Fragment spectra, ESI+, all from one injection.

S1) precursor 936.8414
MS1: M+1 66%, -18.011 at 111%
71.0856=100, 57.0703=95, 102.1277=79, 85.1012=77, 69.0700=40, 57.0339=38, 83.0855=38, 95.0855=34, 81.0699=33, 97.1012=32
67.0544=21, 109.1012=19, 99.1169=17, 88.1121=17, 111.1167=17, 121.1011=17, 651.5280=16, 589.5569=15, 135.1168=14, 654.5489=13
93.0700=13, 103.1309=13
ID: Ion formula probably C61H110NO5+. (p = 0.74). It comes off at 1487 s. CE 27.5.

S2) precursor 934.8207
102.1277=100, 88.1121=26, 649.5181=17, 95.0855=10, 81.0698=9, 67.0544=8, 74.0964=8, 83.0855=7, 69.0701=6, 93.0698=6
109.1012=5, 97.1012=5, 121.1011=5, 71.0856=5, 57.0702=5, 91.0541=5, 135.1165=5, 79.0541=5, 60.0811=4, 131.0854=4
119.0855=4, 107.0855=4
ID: Peaks explained: 649.5181 C43H69O4+, 95.0855 C7H11+, 83.0855 C6H11+, 81.0698 C6H9+, 69.0701 C5H9+, 67.0544 C5H7+. Ion formula probably C61H108NO5+. (p = 0.58) The spectrum may be mixed. It comes off at 1485 s. CE 27.5.

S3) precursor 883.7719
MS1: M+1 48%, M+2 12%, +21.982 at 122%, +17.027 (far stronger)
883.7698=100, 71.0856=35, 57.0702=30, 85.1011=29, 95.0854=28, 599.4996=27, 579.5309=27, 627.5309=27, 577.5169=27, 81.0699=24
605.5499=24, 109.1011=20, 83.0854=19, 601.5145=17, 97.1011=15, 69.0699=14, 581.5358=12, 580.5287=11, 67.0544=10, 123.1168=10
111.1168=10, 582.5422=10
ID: C55H104NaO6+; most likely C55H104O6 as [M+Na]+. No structure assigned. Likely class: Glycerolipids. (p = 0.85). It comes off at 1490 s. CE 27.5.

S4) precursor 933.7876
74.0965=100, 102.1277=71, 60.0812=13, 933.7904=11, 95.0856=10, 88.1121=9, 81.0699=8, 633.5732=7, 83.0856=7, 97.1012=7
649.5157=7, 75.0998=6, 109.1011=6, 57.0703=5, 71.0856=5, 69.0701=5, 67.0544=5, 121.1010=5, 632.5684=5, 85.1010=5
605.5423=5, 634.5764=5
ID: Ion formula probably C59H106NaO6+. Much of the strong signal is not assigned to this ion. The spectrum may be mixed. It comes off at 1483 s. CE 27.5.

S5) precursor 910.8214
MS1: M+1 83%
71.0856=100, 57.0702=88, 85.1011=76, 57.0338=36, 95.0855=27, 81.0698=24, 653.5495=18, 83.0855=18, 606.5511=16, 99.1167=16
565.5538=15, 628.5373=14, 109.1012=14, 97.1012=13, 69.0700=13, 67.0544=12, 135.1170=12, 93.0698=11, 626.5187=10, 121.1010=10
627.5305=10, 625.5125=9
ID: Fragment formulas: 85.1011 C6H13+, 71.0856 C5H11+, 57.0702 C4H9+, 57.0338 C3H5O+. Ion formula probably C59H108NO5+. (p = 0.57). It comes off at 1492 s. CE 27.5.

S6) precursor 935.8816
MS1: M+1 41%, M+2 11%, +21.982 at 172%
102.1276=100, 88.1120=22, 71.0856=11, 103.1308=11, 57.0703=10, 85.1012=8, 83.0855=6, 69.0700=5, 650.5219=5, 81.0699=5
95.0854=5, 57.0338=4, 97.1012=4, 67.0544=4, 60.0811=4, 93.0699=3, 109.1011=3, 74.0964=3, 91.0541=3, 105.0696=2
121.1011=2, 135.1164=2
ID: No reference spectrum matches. Formula: undetermined. By mass alone: 102.1276 C6H16N+, 88.1120 C5H14N+, 85.1012 C6H13+, 83.0855 C6H11+, 81.0699 C6H9+, 71.0856 C5H11+, 69.0700 C5H9+, 57.0703 C4H9+. It comes off at 1483 s. CE 27.5.

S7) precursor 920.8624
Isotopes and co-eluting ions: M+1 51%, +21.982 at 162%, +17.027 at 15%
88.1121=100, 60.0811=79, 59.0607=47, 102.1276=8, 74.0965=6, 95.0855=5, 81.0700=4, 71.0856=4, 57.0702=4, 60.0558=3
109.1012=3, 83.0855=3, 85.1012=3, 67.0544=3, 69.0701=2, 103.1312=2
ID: Ion formula probably C58H114NO6+. This scan alone may not settle the call. (p = 0.86). It comes off at 1490 s. CE 27.5.

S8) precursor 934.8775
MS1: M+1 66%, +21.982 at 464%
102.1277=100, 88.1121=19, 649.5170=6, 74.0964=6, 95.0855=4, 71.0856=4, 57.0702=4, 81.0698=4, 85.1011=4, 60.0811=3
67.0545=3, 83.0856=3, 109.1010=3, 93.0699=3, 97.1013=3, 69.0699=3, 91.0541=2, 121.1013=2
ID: Ion formula probably C59H116NO6+. (p = 0.61). It comes off at 1483 s. CE 27.5.

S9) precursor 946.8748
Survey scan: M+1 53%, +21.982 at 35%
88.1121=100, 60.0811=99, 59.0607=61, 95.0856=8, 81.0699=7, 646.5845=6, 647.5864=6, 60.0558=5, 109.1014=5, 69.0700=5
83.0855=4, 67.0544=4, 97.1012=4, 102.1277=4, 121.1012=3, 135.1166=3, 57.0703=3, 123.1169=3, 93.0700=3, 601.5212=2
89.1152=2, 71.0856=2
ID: Ion formula probably C60H116NO6+. This scan alone may not settle the call. (p = 0.82). It comes off at 1497 s. CE 27.5.

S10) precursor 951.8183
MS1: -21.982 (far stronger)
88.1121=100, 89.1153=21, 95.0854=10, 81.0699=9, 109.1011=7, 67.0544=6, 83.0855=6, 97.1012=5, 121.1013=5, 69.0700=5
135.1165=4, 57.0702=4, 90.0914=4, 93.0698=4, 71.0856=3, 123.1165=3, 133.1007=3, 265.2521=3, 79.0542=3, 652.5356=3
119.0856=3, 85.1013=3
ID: Composition C61H108NO6+; not identified further. The selected precursor is its M+1 isotope peak. (p = 0.98). It comes off at 1493 s. CE 27.5.

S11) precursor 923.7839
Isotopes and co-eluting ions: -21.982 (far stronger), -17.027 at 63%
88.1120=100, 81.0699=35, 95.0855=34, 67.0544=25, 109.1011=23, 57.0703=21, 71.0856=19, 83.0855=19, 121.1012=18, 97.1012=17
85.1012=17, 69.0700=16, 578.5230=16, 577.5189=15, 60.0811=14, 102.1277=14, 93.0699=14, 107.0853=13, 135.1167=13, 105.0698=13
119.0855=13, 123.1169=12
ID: Composition C59H104NO6+; not identified further. Likely class: Glycerolipids. The selected precursor is its M+1 isotope peak. (p = 0.95). It comes off at 1490 s. CE 27.5.

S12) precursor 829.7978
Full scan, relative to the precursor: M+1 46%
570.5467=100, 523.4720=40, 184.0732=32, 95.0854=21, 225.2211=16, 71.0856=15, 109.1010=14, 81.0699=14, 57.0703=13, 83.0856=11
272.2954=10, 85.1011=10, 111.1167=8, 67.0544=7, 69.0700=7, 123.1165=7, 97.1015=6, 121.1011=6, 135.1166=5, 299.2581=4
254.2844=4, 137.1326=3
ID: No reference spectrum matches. Formula: undetermined. By mass alone: 111.1167 C8H15+, 109.1010 C8H13+, 95.0854 C7H11+, 85.1011 C6H13+, 83.0856 C6H11+, 81.0699 C6H9+, 71.0856 C5H11+, 57.0703 C4H9+. It comes off at 1488 s. CE 27.5.

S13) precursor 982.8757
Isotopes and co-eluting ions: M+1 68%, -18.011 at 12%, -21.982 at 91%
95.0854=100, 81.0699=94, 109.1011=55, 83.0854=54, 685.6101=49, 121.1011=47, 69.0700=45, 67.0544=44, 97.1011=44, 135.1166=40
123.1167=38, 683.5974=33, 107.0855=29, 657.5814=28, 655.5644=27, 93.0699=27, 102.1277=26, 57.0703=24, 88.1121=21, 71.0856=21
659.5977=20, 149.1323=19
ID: Ion formula probably C61H117NNaO6+. Another ion of the same compound would help confirm this. (p = 0.88). It comes off at 1493 s. CE 27.5.

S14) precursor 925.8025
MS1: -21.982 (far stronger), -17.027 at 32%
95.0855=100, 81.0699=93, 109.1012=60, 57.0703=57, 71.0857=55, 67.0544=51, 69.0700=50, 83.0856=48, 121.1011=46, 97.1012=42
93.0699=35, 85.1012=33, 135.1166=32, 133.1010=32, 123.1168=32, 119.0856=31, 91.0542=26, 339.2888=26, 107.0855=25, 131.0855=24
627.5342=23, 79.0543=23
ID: Ion formula probably C59H106NO6+. It comes off at 1486 s. CE 27.5.

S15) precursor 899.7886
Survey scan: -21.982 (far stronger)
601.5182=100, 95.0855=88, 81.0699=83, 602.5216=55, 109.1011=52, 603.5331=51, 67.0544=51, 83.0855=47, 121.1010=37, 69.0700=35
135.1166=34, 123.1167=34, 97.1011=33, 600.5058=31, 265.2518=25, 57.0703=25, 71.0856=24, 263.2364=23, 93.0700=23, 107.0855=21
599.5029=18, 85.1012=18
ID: Ion formula probably C57H104NO6+. It comes off at 1492 s. CE 27.5.

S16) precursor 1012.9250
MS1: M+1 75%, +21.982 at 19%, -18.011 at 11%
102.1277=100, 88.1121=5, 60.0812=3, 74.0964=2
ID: Ion formula probably C65H122NO6+. Likely class: Glycerolipids. (p = 0.88). It comes off at 1482 s. CE 27.5.

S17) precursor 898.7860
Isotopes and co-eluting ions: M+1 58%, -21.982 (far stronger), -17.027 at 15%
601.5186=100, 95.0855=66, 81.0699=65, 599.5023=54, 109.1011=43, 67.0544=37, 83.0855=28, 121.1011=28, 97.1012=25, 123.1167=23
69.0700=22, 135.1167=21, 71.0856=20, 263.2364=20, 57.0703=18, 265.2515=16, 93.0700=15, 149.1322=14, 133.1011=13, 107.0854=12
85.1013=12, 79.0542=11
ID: Ion formula probably C57H104NO6+. It comes off at 1491 s. CE 27.5.

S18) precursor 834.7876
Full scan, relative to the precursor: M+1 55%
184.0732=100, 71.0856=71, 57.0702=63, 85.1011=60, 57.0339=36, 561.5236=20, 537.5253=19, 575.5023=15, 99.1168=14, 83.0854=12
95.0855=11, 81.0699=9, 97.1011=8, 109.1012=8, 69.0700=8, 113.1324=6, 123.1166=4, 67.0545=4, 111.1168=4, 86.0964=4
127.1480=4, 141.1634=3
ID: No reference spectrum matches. Formula: undetermined. By mass alone: 99.1168 C7H15+, 95.0855 C7H11+, 85.1011 C6H13+, 83.0854 C6H11+, 81.0699 C6H9+, 71.0856 C5H11+, 57.0702 C4H9+, 57.0339 C3H5O+. It comes off at 1494 s. CE 27.5.

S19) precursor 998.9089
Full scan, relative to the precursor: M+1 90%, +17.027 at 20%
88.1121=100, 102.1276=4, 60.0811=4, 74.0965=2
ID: Ion formula probably C64H120NO6+. (p = 0.82). It comes off at 1484 s. CE 27.5.

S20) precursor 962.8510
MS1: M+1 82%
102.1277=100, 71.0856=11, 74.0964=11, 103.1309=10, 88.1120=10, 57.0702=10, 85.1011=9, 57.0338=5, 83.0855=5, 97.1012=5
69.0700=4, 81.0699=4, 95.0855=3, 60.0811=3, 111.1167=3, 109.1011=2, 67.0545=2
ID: Ion formula probably C63H112NO5+. Another ion of the same compound would help confirm this. (p = 0.66). It comes off at 1487 s. CE 27.5.

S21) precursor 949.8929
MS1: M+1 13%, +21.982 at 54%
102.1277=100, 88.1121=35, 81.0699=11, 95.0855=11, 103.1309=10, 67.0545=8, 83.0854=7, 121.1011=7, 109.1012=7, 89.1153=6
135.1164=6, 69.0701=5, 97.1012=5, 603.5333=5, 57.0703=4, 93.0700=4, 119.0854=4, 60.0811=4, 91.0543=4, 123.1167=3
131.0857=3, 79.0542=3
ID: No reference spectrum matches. Formula: undetermined. By mass alone: 121.1011 C9H13+, 109.1012 C8H13+, 102.1277 C6H16N+, 95.0855 C7H11+, 88.1121 C5H14N+, 83.0854 C6H11+, 81.0699 C6H9+, 67.0545 C5H7+. It comes off at 1484 s. CE 27.5.

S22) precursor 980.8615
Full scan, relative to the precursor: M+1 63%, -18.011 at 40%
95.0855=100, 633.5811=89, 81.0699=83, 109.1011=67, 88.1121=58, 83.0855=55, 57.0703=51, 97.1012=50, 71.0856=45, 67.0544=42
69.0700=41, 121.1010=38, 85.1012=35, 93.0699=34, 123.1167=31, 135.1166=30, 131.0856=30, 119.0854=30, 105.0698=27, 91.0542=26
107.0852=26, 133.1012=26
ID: Composition C63H114NO6+; not identified further. This scan alone may not settle the call. (p = 0.91). It comes off at 1494 s. CE 27.5.

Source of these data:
Mass spectrometer: Thermo Q Exactive Orbitrap
This injection: run type: pooled QC; method: positive mode; chromatography: Reversed phase; Imtakt Cadenza CD-C18 (150 x 2.1mm, 3um); sample source: Heart; treatment: High Fat Diet; genotype: WT
Dataset: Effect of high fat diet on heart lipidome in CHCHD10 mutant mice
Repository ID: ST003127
